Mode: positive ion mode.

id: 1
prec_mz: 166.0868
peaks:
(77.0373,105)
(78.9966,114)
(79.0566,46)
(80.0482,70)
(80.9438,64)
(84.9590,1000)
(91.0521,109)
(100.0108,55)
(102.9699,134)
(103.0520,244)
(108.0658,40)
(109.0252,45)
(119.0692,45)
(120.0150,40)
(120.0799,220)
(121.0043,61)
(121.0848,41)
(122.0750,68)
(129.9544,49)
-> Composition C9H12NO2+; not identified further. This scan alone may not settle the call. Some main peaks are unassigned, so the spectrum may be mixed. Retention time: 1.0 min.

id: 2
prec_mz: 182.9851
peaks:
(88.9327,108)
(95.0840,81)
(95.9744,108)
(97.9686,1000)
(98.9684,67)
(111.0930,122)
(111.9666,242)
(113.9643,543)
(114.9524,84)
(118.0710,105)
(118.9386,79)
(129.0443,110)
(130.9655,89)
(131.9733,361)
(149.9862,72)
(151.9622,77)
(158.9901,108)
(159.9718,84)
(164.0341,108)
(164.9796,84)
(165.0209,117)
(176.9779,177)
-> Likely inorganic or metal-containing ion. Retention time: 1.2 min.

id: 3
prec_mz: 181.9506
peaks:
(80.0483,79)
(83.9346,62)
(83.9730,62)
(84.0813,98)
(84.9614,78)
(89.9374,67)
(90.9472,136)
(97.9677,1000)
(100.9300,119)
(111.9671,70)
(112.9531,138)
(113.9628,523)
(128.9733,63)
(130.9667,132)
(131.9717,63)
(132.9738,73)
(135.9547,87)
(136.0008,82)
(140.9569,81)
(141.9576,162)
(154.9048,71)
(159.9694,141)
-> Likely inorganic or metal-containing ion. Retention time: 1.6 min.

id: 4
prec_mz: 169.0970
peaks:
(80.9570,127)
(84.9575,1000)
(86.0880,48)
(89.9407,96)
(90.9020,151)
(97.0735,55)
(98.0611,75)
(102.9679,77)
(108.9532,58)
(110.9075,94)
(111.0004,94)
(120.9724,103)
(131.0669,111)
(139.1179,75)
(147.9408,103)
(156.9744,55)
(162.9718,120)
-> Tentative composition C8H13N2O2+. May be an in-source fragment. Some main peaks are unassigned, so the spectrum may be mixed. Retention time: 1.7 min.

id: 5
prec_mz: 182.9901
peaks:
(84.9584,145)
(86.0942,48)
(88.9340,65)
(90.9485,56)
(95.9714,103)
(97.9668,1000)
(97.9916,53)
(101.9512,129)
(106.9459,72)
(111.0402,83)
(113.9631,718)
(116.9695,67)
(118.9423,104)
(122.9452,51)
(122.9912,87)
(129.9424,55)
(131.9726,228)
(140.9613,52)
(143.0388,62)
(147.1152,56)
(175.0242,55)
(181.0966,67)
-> Likely inorganic or metal-containing ion. Retention time: 1.7 min.

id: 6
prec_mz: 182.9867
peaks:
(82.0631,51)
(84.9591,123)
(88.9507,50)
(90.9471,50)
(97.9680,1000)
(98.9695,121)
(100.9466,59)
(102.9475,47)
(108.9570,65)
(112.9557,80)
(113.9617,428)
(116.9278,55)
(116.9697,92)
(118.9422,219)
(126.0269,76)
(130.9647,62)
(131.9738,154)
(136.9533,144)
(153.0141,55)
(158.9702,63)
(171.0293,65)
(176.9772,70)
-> Likely inorganic or metal-containing ion. Retention time: 2.0 min.

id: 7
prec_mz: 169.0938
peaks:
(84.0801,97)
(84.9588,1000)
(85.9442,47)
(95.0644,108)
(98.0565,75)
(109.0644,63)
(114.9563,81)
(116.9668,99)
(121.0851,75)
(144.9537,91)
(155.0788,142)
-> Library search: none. Formula: undetermined. Fragments with one fitting formula: 121.0851 C5H13O3+, 84.0801 C5H10N+. Retention time: 2.2 min.

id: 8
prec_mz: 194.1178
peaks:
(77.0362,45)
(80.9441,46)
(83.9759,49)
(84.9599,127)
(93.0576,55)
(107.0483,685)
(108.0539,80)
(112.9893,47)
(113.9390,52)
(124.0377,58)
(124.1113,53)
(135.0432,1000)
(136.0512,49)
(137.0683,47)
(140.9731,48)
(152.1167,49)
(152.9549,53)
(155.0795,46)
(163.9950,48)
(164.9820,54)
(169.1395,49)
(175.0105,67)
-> Composition C11H16NO2+; not identified further. This scan alone may not settle the call. Retention time: 2.2 min.
Possible structures (probability): (4-carboxyphenyl)methyl-trimethylazanium, C[N+](C)(C)Cc1ccc(C(=O)O)cc1 as [M]+ (0.13); 2-phenyl-2-(trimethylazaniumyl)acetate, C[N+](C)(C)C(C(=O)[O-])c1ccccc1 as [M+H]+ (0.03); C[N+](C)(C)CC(=O)c1ccc(O)cc1 as [M]+ (in silico) (0.03); not listed (0.81)
Peak formulas, by exact mass: m/z 107.0483 C7H7O+ (loss of C4H9NO); m/z 124.1113 C8H14N+ (loss of C3H2O2); m/z 135.0432 C8H7O2+ (loss of C3H9N)

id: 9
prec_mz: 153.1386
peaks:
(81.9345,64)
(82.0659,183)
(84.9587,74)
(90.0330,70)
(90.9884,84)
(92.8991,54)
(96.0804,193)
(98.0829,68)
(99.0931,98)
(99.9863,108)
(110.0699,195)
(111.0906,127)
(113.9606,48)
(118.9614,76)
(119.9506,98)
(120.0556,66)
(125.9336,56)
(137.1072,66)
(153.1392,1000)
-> Tentative composition C9H17N2+. Retention time: 2.3 min.

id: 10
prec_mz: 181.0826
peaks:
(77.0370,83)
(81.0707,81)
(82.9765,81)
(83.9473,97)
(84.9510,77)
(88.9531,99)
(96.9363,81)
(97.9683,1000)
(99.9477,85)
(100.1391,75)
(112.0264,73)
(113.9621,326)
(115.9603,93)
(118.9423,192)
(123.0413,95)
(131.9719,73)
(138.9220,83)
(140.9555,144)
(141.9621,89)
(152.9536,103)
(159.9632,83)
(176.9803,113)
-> Likely inorganic or metal-containing ion. This scan alone may not settle the call. Retention time: 2.3 min.

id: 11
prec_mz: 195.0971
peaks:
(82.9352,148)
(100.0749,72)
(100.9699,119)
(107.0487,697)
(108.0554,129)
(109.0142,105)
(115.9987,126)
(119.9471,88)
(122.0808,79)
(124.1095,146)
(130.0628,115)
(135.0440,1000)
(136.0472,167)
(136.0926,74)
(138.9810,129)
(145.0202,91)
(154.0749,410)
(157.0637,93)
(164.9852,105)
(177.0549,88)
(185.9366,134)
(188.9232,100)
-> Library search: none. Formula: undetermined. Fragments with one fitting formula: 122.0808 C4H12NO3+, 108.0554 C5H6N3+. Retention time: 2.3 min.

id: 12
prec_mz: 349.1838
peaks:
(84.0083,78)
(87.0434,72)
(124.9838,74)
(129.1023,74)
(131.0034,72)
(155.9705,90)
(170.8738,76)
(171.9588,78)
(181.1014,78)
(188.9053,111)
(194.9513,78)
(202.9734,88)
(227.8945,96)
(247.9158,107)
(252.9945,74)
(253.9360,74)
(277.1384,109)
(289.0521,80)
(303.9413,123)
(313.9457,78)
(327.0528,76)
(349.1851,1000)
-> Tentative composition C18H23F2N4O+. This scan alone may not settle the call. Retention time: 2.4 min.

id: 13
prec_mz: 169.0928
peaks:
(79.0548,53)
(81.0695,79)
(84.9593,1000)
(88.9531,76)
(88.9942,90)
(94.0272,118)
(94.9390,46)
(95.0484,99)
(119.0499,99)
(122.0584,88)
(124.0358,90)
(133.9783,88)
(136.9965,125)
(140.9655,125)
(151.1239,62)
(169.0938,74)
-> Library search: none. Formula: undetermined. Retention time: 2.5 min.

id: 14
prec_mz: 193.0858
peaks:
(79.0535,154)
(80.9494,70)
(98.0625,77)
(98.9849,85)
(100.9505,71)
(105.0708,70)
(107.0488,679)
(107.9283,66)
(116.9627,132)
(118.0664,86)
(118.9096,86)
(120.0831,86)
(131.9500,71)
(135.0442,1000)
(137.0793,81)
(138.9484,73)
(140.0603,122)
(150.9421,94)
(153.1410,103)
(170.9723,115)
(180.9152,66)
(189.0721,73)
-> C11H13O3+; most likely C11H12O3 as [M+H]+. No structure assigned. Retention time: 2.5 min.
Possible structures for C11H12O3 [M+H]+ (probability): Helional, CC(C=O)Cc1ccc2c(c1)OCO2 (0.17); Piperonyl acetone, CC(=O)CCc1ccc2c(c1)OCO2 (0.11); not listed (0.72)
Peak formulas, by exact mass: m/z 79.0535 C6H7+ (loss of C5H6O3); m/z 105.0708 C8H9+ (loss of C3H4O3); m/z 107.0488 C7H7O+ (loss of C4H6O2); m/z 135.0442 C8H7O2+ (loss of C3H6O)

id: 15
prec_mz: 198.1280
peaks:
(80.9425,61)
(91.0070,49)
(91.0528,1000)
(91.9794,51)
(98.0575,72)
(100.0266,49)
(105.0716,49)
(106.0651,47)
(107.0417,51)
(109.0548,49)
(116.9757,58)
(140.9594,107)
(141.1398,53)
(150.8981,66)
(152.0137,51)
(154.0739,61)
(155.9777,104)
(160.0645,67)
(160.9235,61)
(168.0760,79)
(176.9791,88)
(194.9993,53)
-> Composition C14H16N+; not identified further. Retention time: 2.6 min.

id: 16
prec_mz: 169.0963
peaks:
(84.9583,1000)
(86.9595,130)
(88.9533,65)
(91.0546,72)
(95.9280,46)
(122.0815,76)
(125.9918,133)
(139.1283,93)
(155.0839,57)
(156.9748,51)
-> Tentative composition C8H13N2O2+. This scan alone may not settle the call. Some main peaks are unassigned, so the spectrum may be mixed. Retention time: 2.6 min.

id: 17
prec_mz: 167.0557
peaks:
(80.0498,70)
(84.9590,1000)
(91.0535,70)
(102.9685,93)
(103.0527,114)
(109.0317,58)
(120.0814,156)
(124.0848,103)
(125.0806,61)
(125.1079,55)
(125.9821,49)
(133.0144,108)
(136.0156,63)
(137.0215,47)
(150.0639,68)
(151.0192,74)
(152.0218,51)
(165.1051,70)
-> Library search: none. Formula: undetermined. Fragments with one fitting formula: 91.0535 C7H7+. Retention time: 2.9 min.

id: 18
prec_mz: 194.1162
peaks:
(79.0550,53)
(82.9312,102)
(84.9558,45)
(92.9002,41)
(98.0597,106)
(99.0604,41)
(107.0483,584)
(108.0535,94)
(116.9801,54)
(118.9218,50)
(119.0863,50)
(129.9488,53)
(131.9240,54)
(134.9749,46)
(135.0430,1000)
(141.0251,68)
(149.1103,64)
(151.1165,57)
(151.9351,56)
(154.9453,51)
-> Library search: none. Formula: undetermined. Mass differences fit C3H9N to 135.0430. Retention time: 3.2 min.

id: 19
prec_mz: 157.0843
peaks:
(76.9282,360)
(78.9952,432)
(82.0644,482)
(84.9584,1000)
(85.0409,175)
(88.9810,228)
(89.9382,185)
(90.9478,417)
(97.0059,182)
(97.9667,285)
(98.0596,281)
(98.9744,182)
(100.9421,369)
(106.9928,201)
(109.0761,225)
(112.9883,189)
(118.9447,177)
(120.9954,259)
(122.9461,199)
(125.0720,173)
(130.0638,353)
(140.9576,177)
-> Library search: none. Formula: undetermined. Fragments with one fitting formula: 109.0761 C6H9N2+, 82.0644 C5H8N+. Retention time: 3.3 min.

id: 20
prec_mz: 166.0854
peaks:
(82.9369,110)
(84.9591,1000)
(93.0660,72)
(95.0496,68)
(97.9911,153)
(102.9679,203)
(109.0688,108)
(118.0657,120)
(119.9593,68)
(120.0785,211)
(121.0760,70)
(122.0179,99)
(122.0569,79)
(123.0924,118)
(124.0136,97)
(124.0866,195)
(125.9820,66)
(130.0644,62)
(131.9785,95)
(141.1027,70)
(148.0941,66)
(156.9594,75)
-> Tentative composition C9H12NO2+. This scan alone may not settle the call. Some main peaks are unassigned, so the spectrum may be mixed. Retention time: 3.3 min.

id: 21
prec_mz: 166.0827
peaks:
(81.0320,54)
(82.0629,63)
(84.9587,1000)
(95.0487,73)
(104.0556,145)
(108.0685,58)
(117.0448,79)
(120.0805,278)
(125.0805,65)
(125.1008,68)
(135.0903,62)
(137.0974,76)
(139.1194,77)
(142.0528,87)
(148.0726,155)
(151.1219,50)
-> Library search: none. Formula: undetermined. Mass differences fit H2O to 148.0726. Retention time: 3.4 min.

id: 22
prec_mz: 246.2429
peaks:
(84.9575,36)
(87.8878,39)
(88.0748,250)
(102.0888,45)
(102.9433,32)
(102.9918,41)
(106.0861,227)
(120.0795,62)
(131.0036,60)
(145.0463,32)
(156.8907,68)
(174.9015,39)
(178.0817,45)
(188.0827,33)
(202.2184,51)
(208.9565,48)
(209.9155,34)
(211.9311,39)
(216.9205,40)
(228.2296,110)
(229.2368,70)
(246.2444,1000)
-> Tentative composition C14H32NO2+. Retention time: 3.6 min.

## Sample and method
MS platform: maXis
Run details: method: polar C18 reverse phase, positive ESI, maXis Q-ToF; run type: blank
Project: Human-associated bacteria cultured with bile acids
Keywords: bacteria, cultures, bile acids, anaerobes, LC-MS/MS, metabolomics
